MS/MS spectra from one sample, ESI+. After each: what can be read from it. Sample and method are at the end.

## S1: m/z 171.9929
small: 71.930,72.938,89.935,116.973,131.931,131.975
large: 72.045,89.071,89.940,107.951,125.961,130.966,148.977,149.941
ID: Likely inorganic or metal-containing ion. (p = 0.80). RT = 1.4 min

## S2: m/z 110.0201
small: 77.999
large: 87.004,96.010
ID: Reads as magnesium adduct ion (MgC2H4N3O+). (p = 0.92). RT = 1.5 min

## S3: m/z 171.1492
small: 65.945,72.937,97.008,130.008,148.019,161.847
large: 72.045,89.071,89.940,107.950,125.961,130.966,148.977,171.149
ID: Tentative composition C9H19N2O+. Some main peaks are unassigned, so the spectrum may be mixed. RT = 1.7 min

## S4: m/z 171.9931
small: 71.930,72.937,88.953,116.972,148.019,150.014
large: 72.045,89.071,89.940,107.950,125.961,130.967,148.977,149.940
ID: Likely inorganic or metal-containing ion. (p = 0.80). RT = 1.8 min

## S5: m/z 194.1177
small: 59.016,71.952,97.985,107.049 [C7H7O+ loss of C4H9NO],111.968,112.978,130.989,136.048,172.816
large: 58.066 [C3H8N+ loss of C8H8O2],135.044 [C8H7O2+ loss of C3H9N],194.118 [C11H16NO2+ (precursor)]
ID: [M]+ of C11H16NO2; a weak lead is (4-carboxyphenyl)methyl-trimethylazanium, C[N+](C)(C)Cc1ccc(C(=O)O)cc1 or something close to it. (p = 0.52). RT = 1.8 min.
Structure candidates for C11H16NO2 [M]+, most likely first: (4-carboxyphenyl)methyl-trimethylazanium, C[N+](C)(C)Cc1ccc(C(=O)O)cc1 (0.35); (3-carboxyphenyl)methyl-trimethylazanium, C[N+](C)(C)Cc1cccc(C(=O)O)c1 (0.06); none of these (0.59)

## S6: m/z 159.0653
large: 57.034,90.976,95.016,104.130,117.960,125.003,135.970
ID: Likely inorganic or metal-containing ion. (p = 0.80). RT = 1.9 min

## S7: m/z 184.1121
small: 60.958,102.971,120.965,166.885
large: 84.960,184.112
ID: Tentative composition C13H14N+. RT = 2.0 min

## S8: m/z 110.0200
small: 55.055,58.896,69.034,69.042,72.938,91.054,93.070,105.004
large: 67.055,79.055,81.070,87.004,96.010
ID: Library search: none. Formula: undetermined. RT = 2.0 min

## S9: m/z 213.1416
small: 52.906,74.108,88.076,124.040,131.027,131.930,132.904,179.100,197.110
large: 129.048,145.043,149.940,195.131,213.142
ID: Likely inorganic or metal-containing ion. This scan alone may not settle the call. (p = 0.78). RT = 2.1 min

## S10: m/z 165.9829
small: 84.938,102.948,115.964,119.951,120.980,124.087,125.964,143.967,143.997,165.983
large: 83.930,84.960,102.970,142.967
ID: Likely inorganic or metal-containing ion. (p = 0.80). RT = 2.1 min

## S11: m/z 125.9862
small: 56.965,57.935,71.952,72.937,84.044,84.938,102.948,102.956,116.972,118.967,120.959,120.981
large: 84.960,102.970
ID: Likely inorganic or metal-containing ion. (p = 0.80). RT = 2.2 min

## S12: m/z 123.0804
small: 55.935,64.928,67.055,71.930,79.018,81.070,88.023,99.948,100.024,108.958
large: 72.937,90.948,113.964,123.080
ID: C8H11O+; most likely C8H10O as [M+H]+. No structure assigned. Some main peaks are unassigned, so the spectrum may be mixed. RT = 2.2 min

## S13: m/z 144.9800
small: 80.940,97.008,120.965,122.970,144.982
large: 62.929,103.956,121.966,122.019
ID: Likely inorganic or metal-containing ion. (p = 0.80). RT = 2.2 min

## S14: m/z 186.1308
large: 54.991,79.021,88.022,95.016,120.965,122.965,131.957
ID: Tentative composition C10H20NS+. This scan alone may not settle the call. RT = 2.2 min

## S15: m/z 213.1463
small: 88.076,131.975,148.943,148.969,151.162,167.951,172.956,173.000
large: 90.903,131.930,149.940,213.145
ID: Likely inorganic or metal-containing ion. (p = 0.80). RT = 2.2 min

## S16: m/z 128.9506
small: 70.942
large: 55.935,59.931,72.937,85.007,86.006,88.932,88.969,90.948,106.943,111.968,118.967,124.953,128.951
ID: Likely inorganic or metal-containing ion. (p = 0.80). RT = 2.3 min

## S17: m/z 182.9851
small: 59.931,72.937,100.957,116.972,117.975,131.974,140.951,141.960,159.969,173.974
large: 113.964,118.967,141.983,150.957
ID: Likely inorganic or metal-containing ion. (p = 0.80). RT = 2.3 min

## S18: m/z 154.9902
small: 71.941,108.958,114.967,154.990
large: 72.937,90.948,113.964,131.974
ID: Likely inorganic or metal-containing ion. (p = 0.80). RT = 2.3 min

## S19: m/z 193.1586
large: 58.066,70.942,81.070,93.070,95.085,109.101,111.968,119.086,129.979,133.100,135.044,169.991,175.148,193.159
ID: C13H21O+; most likely C13H20O as [M+H]+. No structure assigned. Some main peaks are unassigned, so the spectrum may be mixed. RT = 2.3 min

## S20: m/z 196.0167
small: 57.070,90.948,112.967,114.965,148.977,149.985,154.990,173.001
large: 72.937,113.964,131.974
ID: Likely inorganic or metal-containing ion. (p = 0.80). RT = 2.3 min

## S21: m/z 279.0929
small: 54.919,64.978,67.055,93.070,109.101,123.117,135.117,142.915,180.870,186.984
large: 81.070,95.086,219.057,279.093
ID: Ion formula C18H16OP+; adduct and structure open. RT = 2.3 min

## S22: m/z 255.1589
small: 58.034,82.038,95.085 [C7H11+ loss of C7H12O4],149.133 [C11H17+ loss of C3H6O4],151.149 [C11H19+ loss of C3H4O4],153.004,167.144 [C11H19O+ loss of C3H4O3],182.957,193.160,255.158 [C14H23O4+ (precursor)]
large: 57.070 [C4H9+ loss of C10H14O4],100.076,109.101 [C8H13+ loss of C6H10O4],195.138 [C12H19O2+ loss of C2H4O2]
ID: C14H23O4+; most likely C14H22O4 as [M+H]+. No structure assigned. (p = 0.86). RT = 2.3 min

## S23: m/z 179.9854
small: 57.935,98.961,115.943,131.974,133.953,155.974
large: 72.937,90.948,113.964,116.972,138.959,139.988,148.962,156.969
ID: Reads as iron adduct ion (FeC5H6N3O+). (p = 0.97). RT = 2.3 min

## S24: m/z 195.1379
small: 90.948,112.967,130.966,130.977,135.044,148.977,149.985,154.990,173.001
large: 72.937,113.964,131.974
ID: C12H19O2+; most likely C12H18O2 as [M+H]+. No structure assigned. Some main peaks are unassigned, so the spectrum may be mixed. RT = 2.3 min

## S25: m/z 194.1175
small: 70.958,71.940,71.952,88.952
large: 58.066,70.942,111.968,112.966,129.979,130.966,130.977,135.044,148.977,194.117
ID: C11H16NO2+; most likely C11H16NO2 as [M]+. No structure assigned. Some main peaks are unassigned, so the spectrum may be mixed. RT = 2.4 min

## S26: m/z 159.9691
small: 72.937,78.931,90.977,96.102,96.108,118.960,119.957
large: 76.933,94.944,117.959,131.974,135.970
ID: Likely inorganic or metal-containing ion. (p = 0.80). RT = 2.4 min

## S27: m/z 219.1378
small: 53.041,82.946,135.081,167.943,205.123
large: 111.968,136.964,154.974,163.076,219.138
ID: Ion formula C14H19O2+; adduct and structure open. This scan alone may not settle the call. RT = 2.4 min

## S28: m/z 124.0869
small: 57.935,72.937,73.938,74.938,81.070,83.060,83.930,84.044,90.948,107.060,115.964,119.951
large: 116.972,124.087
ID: Ion formula C6H10N3+; adduct and structure open. RT = 2.4 min

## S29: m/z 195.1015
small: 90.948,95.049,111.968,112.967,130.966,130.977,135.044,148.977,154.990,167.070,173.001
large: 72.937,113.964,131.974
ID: Tentative composition C11H15O3+. Some main peaks are unassigned, so the spectrum may be mixed. RT = 2.4 min

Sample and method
Mass spectrometer: Q Exactive
Method: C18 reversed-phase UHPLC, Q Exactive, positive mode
Run type: blank
Title: SEED - Rat Cecum
